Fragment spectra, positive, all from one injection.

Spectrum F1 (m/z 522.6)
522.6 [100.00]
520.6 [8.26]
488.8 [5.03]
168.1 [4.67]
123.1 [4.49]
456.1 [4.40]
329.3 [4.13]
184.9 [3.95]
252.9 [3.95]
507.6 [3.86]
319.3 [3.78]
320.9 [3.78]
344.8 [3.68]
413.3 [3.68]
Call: Best ion formula, uncertain: C36H76N+. This scan alone may not settle the call. Retention time: 589 s.

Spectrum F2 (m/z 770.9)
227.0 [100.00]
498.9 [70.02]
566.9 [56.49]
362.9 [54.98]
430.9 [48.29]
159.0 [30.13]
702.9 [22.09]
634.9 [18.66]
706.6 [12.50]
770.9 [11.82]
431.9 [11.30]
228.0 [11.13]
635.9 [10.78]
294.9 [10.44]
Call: Probably not a sample metabolite as such: salt cluster ion, C11H7O18F6Na10+. Retention time: 699 s.

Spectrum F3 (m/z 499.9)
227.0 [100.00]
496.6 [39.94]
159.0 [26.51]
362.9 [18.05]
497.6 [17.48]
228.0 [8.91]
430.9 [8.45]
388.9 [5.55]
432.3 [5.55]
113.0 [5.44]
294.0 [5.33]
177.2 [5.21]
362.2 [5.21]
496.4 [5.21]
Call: Likely inorganic or metal-containing ion. Retention time: 742 s.

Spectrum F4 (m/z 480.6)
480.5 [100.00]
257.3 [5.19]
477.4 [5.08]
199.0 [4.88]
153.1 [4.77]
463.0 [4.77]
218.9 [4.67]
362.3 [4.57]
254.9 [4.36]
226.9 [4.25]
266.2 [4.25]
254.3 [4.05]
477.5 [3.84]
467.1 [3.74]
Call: Best ion formula, uncertain: C33H70N+. This scan alone may not settle the call. Retention time: 671 s.

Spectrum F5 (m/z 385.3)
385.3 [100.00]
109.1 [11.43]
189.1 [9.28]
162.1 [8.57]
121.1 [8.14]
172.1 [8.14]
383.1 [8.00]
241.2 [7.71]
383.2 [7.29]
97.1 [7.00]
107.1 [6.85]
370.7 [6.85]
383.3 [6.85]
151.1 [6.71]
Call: Best ion formula, uncertain: C27H45O+. This scan alone may not settle the call. Retention time: 708 s.

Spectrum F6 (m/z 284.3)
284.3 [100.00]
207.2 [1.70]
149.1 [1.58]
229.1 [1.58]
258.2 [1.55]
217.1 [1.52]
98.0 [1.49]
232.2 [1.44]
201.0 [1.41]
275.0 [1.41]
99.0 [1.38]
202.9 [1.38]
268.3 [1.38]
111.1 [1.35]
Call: Best ion formula, uncertain: C18H38NO+. Retention time: 626 s.

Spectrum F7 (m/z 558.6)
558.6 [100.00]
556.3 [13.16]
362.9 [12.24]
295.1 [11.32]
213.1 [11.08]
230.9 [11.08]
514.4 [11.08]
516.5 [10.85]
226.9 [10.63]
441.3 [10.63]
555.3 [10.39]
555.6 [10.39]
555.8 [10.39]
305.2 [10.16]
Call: Best ion formula, uncertain: C36H73NNaO+. This ion alone may not settle the call. Retention time: 735 s.

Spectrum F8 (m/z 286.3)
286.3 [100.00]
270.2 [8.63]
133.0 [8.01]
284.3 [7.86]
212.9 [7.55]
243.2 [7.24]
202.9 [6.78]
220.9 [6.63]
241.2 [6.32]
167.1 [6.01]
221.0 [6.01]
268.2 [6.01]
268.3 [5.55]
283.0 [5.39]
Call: The ion is C18H40NO+. This scan alone may not settle the call. Retention time: 580 s.

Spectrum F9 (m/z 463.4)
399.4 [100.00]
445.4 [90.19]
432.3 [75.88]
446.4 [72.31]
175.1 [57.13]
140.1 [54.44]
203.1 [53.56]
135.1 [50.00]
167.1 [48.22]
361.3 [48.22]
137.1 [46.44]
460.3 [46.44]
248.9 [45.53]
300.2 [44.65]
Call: Best ion formula, uncertain: C29H51O4+. This scan alone may not settle the call. Retention time: 548 s.

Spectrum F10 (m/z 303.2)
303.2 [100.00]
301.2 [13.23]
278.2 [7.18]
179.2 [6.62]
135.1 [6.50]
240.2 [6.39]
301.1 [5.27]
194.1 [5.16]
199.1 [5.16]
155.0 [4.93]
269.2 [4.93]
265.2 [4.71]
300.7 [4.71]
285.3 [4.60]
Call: Best ion formula, uncertain: C20H31O2+. This scan alone may not settle the call. Retention time: 556 s.

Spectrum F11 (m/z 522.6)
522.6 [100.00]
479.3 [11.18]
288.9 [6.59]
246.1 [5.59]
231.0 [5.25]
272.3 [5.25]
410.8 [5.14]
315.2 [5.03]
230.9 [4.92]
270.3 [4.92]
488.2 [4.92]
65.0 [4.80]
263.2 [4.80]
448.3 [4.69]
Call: Best ion formula, uncertain: C36H76N+. This scan alone may not settle the call. Retention time: 558 s.

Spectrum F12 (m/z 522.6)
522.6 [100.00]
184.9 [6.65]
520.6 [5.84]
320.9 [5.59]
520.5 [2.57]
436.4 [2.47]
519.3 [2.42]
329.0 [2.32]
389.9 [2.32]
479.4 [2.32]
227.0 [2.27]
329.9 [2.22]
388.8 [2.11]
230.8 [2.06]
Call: Best ion formula, uncertain: C36H76N+. This scan alone may not settle the call. Retention time: 619 s.

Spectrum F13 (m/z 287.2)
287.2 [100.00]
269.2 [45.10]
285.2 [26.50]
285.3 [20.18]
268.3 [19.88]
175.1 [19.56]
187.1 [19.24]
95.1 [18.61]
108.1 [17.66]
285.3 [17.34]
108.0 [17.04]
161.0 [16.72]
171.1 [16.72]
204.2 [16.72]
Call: Best ion formula, uncertain: C20H31O+. Retention time: 595 s.

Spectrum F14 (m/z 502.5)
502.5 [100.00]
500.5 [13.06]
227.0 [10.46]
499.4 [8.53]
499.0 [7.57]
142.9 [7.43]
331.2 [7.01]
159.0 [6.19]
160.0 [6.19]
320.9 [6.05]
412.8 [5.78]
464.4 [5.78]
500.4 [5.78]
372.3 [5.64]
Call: Best ion formula, uncertain: C32H65NNaO+. This ion alone may not settle the call. Retention time: 702 s.

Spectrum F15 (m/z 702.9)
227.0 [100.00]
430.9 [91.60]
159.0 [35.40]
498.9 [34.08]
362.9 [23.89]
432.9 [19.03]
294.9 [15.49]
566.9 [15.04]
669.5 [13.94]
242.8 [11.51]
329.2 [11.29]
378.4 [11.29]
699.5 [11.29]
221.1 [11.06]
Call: Probably not a sample metabolite as such: salt cluster ion, C10H6O16F6Na9+. Retention time: 695 s.

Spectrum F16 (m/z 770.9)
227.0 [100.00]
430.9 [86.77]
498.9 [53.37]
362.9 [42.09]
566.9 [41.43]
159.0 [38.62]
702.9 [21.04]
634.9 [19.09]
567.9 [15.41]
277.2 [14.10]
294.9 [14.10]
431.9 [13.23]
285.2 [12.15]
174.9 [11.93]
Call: Probably not a sample metabolite as such: salt cluster ion, C11H7O18F6Na10+. This scan alone may not settle the call. Retention time: 668 s.

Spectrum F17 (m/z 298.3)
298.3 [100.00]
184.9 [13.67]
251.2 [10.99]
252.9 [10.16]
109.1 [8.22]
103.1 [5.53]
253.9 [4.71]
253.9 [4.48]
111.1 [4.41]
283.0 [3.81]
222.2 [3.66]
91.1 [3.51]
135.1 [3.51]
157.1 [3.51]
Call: Best ion formula, uncertain: C19H40NO+. This scan alone may not settle the call. Retention time: 624 s.

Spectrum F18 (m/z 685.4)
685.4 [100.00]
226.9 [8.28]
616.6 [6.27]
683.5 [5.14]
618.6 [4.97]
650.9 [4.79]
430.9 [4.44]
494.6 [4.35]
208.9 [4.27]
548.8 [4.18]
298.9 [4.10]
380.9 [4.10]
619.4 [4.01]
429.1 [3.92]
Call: The ion is C42H63NaO4P+. This ion alone may not settle the call. Retention time: 707 s.

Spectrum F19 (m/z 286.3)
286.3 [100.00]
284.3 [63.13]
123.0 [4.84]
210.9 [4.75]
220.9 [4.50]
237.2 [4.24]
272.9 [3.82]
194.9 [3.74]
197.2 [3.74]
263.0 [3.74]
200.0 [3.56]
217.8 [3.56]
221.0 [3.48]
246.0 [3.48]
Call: The ion is C18H40NO+. This scan alone may not settle the call. Retention time: 636 s.

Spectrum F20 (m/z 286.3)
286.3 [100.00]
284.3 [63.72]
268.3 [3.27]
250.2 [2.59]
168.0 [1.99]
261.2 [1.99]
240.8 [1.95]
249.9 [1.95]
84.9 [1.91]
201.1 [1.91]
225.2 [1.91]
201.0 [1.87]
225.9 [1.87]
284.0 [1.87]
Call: The ion is C18H40NO+. This scan alone may not settle the call. Retention time: 535 s.

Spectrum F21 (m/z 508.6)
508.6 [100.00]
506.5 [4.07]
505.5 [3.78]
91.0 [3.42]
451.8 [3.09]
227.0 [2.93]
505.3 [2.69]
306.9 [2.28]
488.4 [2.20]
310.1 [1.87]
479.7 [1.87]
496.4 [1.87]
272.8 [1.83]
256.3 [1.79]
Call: Best ion formula, uncertain: C35H74N+. This scan alone may not settle the call. Retention time: 696 s.

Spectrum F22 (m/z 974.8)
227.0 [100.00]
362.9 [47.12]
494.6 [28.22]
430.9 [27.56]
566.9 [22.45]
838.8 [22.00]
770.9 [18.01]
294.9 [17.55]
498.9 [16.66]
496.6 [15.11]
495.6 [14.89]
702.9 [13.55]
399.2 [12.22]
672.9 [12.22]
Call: Best ion formula, uncertain: C63H108NO6+. Retention time: 699 s.

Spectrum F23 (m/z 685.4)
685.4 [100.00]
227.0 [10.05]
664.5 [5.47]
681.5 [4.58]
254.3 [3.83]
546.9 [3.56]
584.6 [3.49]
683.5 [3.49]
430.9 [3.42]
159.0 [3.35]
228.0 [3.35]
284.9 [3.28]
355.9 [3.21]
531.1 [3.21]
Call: The ion is C42H63NaO4P+. This ion alone may not settle the call. Retention time: 740 s.

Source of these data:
Species: Cyanobacteria
MS platform: maXis
Preparation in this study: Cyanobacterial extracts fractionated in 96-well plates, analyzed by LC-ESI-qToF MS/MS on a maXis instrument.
Sample: method: LC-ESI-qToF MS/MS, maXis
Data set: Cyanobacteria
Repository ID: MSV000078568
